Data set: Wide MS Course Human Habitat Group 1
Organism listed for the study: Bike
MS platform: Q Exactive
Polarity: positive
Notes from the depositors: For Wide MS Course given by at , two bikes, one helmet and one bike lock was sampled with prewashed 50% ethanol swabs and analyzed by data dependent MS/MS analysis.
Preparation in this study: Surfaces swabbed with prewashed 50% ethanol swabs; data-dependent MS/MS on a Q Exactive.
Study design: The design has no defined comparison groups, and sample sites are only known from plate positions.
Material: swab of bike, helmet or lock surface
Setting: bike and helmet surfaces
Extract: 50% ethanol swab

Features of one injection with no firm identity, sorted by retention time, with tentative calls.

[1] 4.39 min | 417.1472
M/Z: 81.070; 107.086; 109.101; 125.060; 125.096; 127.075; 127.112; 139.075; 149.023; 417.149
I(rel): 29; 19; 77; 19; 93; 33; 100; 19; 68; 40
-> By mass alone: 127.112 C8H15O+, 127.075 C7H11O2+, 125.060 C7H9O2+, 109.101 C8H13+, 107.086 C8H11+, 81.070 C6H9+. Tentative formulas, best first: C29H21O3+ 0.12. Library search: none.

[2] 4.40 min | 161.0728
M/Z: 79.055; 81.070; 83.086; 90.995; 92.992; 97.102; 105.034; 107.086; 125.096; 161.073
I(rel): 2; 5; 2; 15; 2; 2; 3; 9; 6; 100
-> Likely formula C8H13ClO ([M+H]+, ion C8H14ClO+). Class: Organooxygen compounds. Confidence 0.86.
Annotated peaks: 79.055: C6H7+ loss of C2H7ClO | 81.070: C6H9+ loss of C2H5ClO | 83.086: C6H11+ loss of C2H3ClO | 90.995: C3H4ClO+ loss of C5H10 | 97.102: C7H13+ loss of CHClO | 107.086: C8H11+ loss of H3ClO | 161.073: C8H14ClO+ precursor

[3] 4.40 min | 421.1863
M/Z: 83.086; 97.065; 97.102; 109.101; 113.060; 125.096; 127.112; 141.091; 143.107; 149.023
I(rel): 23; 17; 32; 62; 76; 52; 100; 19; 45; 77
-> Tentative composition C22H29O8+. Confidence 0.65.
Annotated peaks: 83.086: C6H11+ | 97.065: C6H9O+ | 97.102: C7H13+ | 109.101: C8H13+ | 113.060: C6H9O2+ | 127.112: C8H15O+ | 141.091: C8H13O2+ | 143.107: C8H15O2+

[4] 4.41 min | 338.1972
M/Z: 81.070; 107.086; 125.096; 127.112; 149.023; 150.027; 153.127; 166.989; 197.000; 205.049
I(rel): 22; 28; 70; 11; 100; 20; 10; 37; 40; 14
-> By mass alone: 153.127 C10H17O+, 127.112 C8H15O+, 107.086 C8H11+, 81.070 C6H9+. No formula scored well. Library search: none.

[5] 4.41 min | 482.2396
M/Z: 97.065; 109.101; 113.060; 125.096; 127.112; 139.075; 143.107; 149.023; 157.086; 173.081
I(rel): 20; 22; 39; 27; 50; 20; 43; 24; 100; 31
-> Tentative composition C24H36NO9+. Confidence 0.61.
Annotated peaks: 97.065: C6H9O+ | 109.101: C8H13+ | 113.060: C6H9O2+ | 127.112: C8H15O+ | 139.075: C8H11O2+ | 143.107: C8H15O2+ | 157.086: C8H13O3+ | 173.081: C8H13O4+

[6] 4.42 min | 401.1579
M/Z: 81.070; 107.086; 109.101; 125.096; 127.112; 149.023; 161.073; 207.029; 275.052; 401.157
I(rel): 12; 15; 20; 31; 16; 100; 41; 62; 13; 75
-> Likely formula C20H26O7 ([M+Na]+, ion C20H26NaO7+). Another ion of the same compound would help confirm this. Confidence 0.85.
Annotated peaks: 81.070: C6H9+ | 107.086: C8H11+ | 109.101: C8H13+ | 127.112: C8H15O+ | 207.029: C10H7O5+ | 275.052: C12H12NaO6+ | 401.157: C20H26NaO7+ precursor

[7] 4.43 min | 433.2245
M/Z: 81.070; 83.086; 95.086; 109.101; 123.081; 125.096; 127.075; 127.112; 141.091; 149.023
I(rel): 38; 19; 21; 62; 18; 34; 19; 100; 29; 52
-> By mass alone: 127.112 C8H15O+, 127.075 C7H11O2+, 109.101 C8H13+, 95.086 C7H11+, 83.086 C6H11+, 81.070 C6H9+. No formula scored well. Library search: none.

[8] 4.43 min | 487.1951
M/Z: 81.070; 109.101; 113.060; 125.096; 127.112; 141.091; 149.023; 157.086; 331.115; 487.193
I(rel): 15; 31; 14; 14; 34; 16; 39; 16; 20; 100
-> By mass alone: 157.086 C8H13O3+, 141.091 C8H13O2+, 127.112 C8H15O+, 113.060 C6H9O2+, 109.101 C8H13+, 81.070 C6H9+. Tentative formulas, best first: C19H36O12P+ 0.42; C24H32NaO9+ 0.11. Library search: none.

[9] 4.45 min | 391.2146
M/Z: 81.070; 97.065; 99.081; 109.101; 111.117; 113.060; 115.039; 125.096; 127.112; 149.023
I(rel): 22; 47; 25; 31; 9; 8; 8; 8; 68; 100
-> By mass alone: 127.112 C8H15O+, 115.039 C5H7O3+, 113.060 C6H9O2+, 111.117 C8H15+, 109.101 C8H13+, 99.081 C6H11O+, 97.065 C6H9O+, 81.070 C6H9+. Tentative formulas, best first: C21H32N2O3P+ 0.37. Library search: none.

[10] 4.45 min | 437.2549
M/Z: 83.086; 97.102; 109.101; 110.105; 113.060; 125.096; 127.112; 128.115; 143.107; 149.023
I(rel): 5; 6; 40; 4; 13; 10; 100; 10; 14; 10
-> By mass alone: 143.107 C8H15O2+, 127.112 C8H15O+, 113.060 C6H9O2+, 109.101 C8H13+, 97.102 C7H13+, 83.086 C6H11+. Tentative formulas, best first: C25H33N4O3+ 0.38; C24H37O7+ 0.09. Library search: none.

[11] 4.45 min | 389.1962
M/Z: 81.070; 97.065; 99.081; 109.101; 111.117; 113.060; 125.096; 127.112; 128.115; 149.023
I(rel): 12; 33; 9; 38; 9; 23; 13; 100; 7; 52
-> Tentative formulas, best first: C22H29O6+ 0.86. Assuming C22H29O6+: fragments: 127.112 C8H15O+, 113.060 C6H9O2+, 111.117 C8H15+, 109.101 C8H13+, 99.081 C6H11O+, 97.065 C6H9O+, 81.070 C6H9+. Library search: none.

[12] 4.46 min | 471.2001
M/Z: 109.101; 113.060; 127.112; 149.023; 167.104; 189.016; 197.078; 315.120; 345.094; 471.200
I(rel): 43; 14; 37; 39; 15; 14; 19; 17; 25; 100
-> By mass alone: 127.112 C8H15O+, 113.060 C6H9O2+, 109.101 C8H13+. No formula scored well. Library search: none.

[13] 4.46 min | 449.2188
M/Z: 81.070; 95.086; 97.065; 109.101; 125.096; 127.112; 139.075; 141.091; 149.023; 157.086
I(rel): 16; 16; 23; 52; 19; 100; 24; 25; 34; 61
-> By mass alone: 157.086 C8H13O3+, 141.091 C8H13O2+, 127.112 C8H15O+, 109.101 C8H13+, 97.065 C6H9O+, 95.086 C7H11+, 81.070 C6H9+. Tentative formulas, best first: C24H33O8+ 0.21. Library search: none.

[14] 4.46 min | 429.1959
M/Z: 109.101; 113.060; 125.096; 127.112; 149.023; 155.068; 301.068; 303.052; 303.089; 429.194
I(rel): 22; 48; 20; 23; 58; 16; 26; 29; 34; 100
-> By mass alone: 127.112 C8H15O+, 113.060 C6H9O2+, 109.101 C8H13+. No formula scored well. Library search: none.

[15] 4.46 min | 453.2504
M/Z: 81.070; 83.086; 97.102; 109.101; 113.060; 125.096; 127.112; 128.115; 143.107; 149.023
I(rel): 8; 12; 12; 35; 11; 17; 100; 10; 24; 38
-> Tentative composition C24H37O8+. Another ion of the same compound would help confirm this. Confidence 0.57.
Annotated peaks: 81.070: C6H9+ | 83.086: C6H11+ | 97.102: C7H13+ | 109.101: C8H13+ | 113.060: C6H9O2+ | 127.112: C8H15O+ | 143.107: C8H15O2+
